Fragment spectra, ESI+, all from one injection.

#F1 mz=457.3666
INTENSE (> 20 %): 119.086 [C9H11+] 159.119 175.148 [C13H19+] 189.166 191.178 [C14H23+] 201.167 205.160 233.187 421.347 [C30H45O+ (2 H2O lost)] 439.358 [C30H47O2+ (H2O lost)] 455.349 457.363 [precursor]. MODERATE (5–20 %): 149.132 [C11H17+] 173.131 [C13H17+] 203.180 [C15H23+] 207.172 [C14H23O+] 219.177 440.363.
Interpretation: C30H49O3+; most likely C30H48O3 as [M+H]+. No structure assigned. Elutes at 6.2 min.

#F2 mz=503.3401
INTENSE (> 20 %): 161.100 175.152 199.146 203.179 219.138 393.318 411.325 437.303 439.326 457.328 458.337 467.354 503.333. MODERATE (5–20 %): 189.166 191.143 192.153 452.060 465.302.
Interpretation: Ion formula C30H47O6+; adduct and structure open. This scan alone may not settle the call. Elutes at 6.2 min.

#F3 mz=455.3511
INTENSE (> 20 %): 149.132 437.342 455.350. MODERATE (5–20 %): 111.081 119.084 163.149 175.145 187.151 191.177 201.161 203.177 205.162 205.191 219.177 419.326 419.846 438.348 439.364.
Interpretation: Ion formula C30H47O3+; adduct and structure open. Elutes at 6.2 min.

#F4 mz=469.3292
INTENSE (> 20 %): 451.318 [C30H43O3+ (H2O lost)] 469.330 [precursor]. MODERATE (5–20 %): 95.086 [C7H11+] 121.101 [C9H13+] 133.100 [C10H13+] 149.134 163.150 171.117 [C13H15+] 185.131 [C14H17+] 203.179 [C15H23+] 215.178 [C16H23+] 249.146 [C15H21O3+] 275.165 [C17H23O3+] 301.178 [C19H25O3+] 303.192 315.193 [C20H27O3+] 439.322 [C29H43O3+ (CH2O lost)] 452.319.
Interpretation: Best ion formula, uncertain: C30H45O4+. Elutes at 6.3 min.

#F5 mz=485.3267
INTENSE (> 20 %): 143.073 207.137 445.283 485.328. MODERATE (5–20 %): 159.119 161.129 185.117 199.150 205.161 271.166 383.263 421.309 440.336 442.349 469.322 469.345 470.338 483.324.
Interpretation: Best ion formula, uncertain: C30H45O5+. Some main peaks are unassigned, so the spectrum may be mixed. Elutes at 6.3 min.

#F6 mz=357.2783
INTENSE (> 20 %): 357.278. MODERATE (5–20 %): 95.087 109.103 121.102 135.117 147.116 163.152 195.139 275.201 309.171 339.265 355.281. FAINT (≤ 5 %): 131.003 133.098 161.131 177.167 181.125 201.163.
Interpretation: Ion formula C24H37O2+; adduct and structure open. Elutes at 6.3 min.

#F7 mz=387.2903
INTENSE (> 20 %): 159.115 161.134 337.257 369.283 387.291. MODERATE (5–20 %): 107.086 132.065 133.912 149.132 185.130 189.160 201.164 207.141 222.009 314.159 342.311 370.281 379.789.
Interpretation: Best ion formula, uncertain: C25H39O3+. Some main peaks are unassigned, so the spectrum may be mixed. Elutes at 6.3 min.

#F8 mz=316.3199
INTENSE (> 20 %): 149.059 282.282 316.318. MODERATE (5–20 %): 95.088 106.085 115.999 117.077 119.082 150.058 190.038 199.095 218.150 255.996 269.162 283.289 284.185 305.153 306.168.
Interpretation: Ion formula C19H42NO2+; adduct and structure open. This scan alone may not settle the call. Elutes at 6.4 min.

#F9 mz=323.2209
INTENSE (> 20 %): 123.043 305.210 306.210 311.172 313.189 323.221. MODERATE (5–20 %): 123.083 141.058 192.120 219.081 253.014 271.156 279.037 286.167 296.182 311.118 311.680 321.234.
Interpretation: C19H31O4+; most likely C19H30O4 as [M+H]+. No structure assigned. Elutes at 6.4 min.

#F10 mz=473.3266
INTENSE (> 20 %): 149.128 177.163 [C13H21+] 415.275 455.315 [C29H43O4+ (H2O lost)] 456.320 473.326 [precursor]. MODERATE (5–20 %): 99.044 [C5H7O2+] 123.117 [C9H15+] 147.115 [C11H15+] 185.133 [C14H17+] 189.164 [C14H21+] 201.126 [C14H17O+] 201.161 215.148 434.786 449.269 457.319 467.260.
Interpretation: Best ion formula, uncertain: C29H45O5+. Elutes at 6.4 min.

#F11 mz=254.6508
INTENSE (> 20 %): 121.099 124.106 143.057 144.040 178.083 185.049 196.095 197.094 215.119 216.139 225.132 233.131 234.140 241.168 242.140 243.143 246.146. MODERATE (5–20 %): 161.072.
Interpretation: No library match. No confident formula. Elutes at 6.5 min.

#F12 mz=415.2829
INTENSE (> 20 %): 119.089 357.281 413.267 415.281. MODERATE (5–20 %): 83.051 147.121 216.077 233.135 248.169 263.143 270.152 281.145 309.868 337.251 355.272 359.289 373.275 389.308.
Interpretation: Ion formula C24H40NaO4+; adduct and structure open. Another ion of the same compound would help confirm this. Elutes at 6.5 min.

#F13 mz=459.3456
INTENSE (> 20 %): 173.133 [C13H17+] 177.163 [C13H21+] 187.147 [C14H19+] 233.152 [C15H21O2+] 247.170 [C16H23O2+] 285.241 [C17H33O3+] 395.334 423.322 [C29H43O2+ (2 H2O lost)] 441.337 [C29H45O3+ (H2O lost)] 457.286 459.345 [precursor]. MODERATE (5–20 %): 145.101 [C11H13+] 189.165 413.340 [C28H45O2+ (CH2O2 lost)] 425.350 439.359 441.290 442.335.
Interpretation: C29H47O4+; most likely C29H46O4 as [M+H]+. No structure assigned. Elutes at 6.5 min.

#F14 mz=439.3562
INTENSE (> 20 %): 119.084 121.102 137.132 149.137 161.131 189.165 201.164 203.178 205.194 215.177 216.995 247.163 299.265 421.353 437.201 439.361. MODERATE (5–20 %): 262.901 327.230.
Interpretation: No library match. No confident formula. Small ions: 137.132 C10H17+, 121.102 C9H13+. Elutes at 6.6 min.

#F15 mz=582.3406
INTENSE (> 20 %): 146.061 [C9H8NO+] 192.066 [C10H10NO3+] 193.067 355.263 [C24H35O2+]. MODERATE (5–20 %): 87.097 140.069 173.132 [C13H17+] 174.059 185.133 [C14H17+] 193.124 199.154 213.133 239.177 [C18H23+] 405.006 505.002 546.348 563.258 564.330 [C34H46NO6+ (H2O lost)].
Interpretation: C34H48NO7+; most likely C34H47NO7 as [M+H]+. No structure assigned. This scan alone may not settle the call. Elutes at 6.7 min.
Chance of each structure for C34H47NO7 [M+H]+: CC(CCC(=O)O)C1CCC2C3C(O)CC4CC(OC(=O)CC5C(=O)Nc6ccccc65)CCC4(C)C3CC(O)C12C (in silico) (0.15); not listed (0.85)

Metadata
Source: Mus musculus
Acquired on: maXis
Study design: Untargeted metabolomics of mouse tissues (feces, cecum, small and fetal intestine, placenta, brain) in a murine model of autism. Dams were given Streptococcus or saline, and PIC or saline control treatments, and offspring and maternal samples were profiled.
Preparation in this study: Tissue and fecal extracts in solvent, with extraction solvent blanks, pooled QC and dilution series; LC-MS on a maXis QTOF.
Sample: material: cecum
Data set: CalTech murine model autism study
